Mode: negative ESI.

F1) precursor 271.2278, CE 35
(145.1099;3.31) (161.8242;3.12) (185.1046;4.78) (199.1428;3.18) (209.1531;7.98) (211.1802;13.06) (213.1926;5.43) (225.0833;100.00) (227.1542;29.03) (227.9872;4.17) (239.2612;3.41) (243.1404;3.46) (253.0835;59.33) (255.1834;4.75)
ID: Ion formula probably C16H31O3-. This scan alone may not settle the call. Some main peaks are unassigned, so the spectrum may be mixed. RT 98.1 min.

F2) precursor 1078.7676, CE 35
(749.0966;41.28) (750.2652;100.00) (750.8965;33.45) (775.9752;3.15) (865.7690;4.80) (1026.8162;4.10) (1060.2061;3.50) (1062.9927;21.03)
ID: Ion formula probably C61H109NO12P-. This scan alone may not settle the call. Some main peaks are unassigned, so the spectrum may be mixed. RT 98.5 min.

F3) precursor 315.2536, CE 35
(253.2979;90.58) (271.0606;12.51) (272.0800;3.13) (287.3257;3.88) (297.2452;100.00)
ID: Ion C18H35O4-, likely [M-H]- of C18H36O4; structure open. Some main peaks are unassigned, so the spectrum may be mixed. RT 98.2 min.

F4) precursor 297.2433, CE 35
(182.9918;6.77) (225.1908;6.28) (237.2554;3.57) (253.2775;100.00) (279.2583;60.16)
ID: Ion formula probably C18H33O3-. This scan alone may not settle the call. Some main peaks are unassigned, so the spectrum may be mixed. RT 98.6 min.

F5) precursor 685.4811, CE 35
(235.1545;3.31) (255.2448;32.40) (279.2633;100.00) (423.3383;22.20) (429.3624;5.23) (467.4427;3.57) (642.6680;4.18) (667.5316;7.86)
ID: Ion formula probably C38H70O8P-. This scan alone may not settle the call. Some main peaks are unassigned, so the spectrum may be mixed. RT 98.2 min.

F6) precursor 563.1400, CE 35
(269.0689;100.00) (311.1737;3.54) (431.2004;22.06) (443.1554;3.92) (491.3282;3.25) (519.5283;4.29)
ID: Tentative formulas, best first: C18H33N2O14P2-, score 0.28. The spectrum may be mixed. RT 98.4 min.

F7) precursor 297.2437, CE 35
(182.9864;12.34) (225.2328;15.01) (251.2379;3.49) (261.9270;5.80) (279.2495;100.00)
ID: Ion formula probably C18H33O3-. Some main peaks are unassigned, so the spectrum may be mixed. RT 97.9 min.

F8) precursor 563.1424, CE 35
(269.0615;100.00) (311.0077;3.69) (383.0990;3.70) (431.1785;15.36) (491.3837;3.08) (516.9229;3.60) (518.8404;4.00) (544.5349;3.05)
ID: Ion formula probably C26H27O14-. This scan alone may not settle the call. Estimated probability 0.88. The spectrum may be mixed. RT 97.7 min.

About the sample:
Listed for the study as a whole: Petroselinum crispum, blank sample
Instrument: LTQ-FT (Thermo Fisher Scientific)
Sample metadata: cultivar: Paramount; treatment: cultivation shelf grown; tissue: root
Study: LC-MS analysis of parsley
Accession: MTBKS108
